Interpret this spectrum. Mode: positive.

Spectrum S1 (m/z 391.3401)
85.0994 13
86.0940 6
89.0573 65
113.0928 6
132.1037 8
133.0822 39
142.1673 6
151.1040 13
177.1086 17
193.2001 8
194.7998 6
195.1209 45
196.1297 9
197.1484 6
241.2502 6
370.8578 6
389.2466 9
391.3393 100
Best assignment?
Best ion formula, uncertain: C22H47O5+. A better scan would help confirm this. Much of the strong signal is not assigned to this ion. Retention 7.3 min.

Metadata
Sample origin: Homo sapiens
Acquired on: maXis
Study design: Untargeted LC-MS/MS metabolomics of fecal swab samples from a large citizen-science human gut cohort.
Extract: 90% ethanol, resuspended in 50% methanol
Clinical group: healthy
Material: feces
Dataset: AmericanGut3K dataset
